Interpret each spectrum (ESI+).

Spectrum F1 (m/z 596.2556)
m/z 573.257 i 227
m/z 572.248 i 680
m/z 556.247 i 183
m/z 555.250 i 294
m/z 554.244 i 999 ion C24H44NO9S2+ (loss of C2H2O)
m/z 536.235 i 312 ion C24H42NO8S2+ (loss of C2H4O2)
m/z 518.227 i 206 ion C24H40NO7S2+ (loss of C2H6O3)
m/z 478.266 i 123
m/z 463.250 i 127
m/z 462.270 i 488
m/z 460.252 i 120
m/z 353.246 i 151 ion C24H33O2+
m/z 338.251 i 121
m/z 337.250 i 518 ion C24H33O+
m/z 335.237 i 126
m/z 320.244 i 123
m/z 319.239 i 393 ion C24H31+
m/z 227.146 i 346 ion C13H23OS+
m/z 223.146 i 137
m/z 214.167 i 113
m/z 213.168 i 283 ion C13H25S+
m/z 209.135 i 180 ion C13H21S+
m/z 208.066 i 268
m/z 199.154 i 153
m/z 185.136 i 209 ion C11H21S+
m/z 159.121 i 198 ion C9H19S+
m/z 147.120 i 113 ion C8H19S+
m/z 126.027 i 895
Annotation?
Ion formula probably C26H46NO10S2+. Eluted at 3.8 min.
Possible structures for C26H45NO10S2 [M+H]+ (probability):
- 3-Sulfocholyltaurine, CC(CCC(=O)NCCS(=O)(=O)O)C1CCC2C3C(O)CC4CC(OS(=O)(=O)O)CCC4(C)C3CC(O)C12C 34%
- CC(CCC(=O)NCCS(=O)(=O)O)C1CCC2C3C(OS(=O)(=O)O)C(O)C4CC(O)CCC4(C)C3CCC12C 4%
- CC(CCC(=O)NCCS(=O)(=O)O)C1CCC2C3C(OS(=O)(=O)O)CC4CC(O)CCC4(C)C3CC(O)C12C 4%
- none of these 58%

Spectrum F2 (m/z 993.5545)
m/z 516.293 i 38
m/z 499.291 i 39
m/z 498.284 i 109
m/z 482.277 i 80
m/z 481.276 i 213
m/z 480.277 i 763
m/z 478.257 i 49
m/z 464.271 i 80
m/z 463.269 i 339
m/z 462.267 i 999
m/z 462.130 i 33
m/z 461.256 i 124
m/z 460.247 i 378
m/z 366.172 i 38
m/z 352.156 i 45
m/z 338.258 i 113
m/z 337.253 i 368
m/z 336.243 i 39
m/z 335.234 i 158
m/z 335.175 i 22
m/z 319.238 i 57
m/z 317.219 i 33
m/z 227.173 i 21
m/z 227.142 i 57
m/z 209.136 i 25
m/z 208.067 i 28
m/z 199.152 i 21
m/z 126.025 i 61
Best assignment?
Ion formula probably C50H86N2NaO12S2+. This ion alone may not settle the call. Eluted at 4.1 min.

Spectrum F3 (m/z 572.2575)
m/z 572.260 i 999 ion C29H38N3O9+ precursor
m/z 555.225 i 154
m/z 554.245 i 225 ion C29H36N3O8+ (loss of H2O)
m/z 536.219 i 66
m/z 534.178 i 55
m/z 516.191 i 114
m/z 516.167 i 75
m/z 480.275 i 60
m/z 474.134 i 59
m/z 469.948 i 58
m/z 462.275 i 128
m/z 462.253 i 107
m/z 339.231 i 62 ion C23H31O2+
m/z 337.254 i 115 ion C24H33O+
m/z 337.188 i 74
m/z 319.224 i 105
m/z 272.114 i 65 ion C12H18NO6+
m/z 227.153 i 125 ion C15H19N2+
m/z 219.182 i 67
m/z 209.128 i 61 ion C11H17N2O2+
m/z 208.068 i 148
m/z 199.157 i 152
m/z 185.134 i 65 ion C14H17+
m/z 161.138 i 77
m/z 159.123 i 117
m/z 157.096 i 55 ion C7H13N2O2+
m/z 126.031 i 81
m/z 121.104 i 56
What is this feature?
Ion formula probably C29H38N3O9+. This ion alone may not settle the call. Eluted at 4.3 min.

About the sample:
Source given for the study: animalia
MS platform: maXis
Preparation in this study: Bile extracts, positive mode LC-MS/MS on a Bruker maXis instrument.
Method: positive mode LC-MS/MS, maXis
Material: bile
Project: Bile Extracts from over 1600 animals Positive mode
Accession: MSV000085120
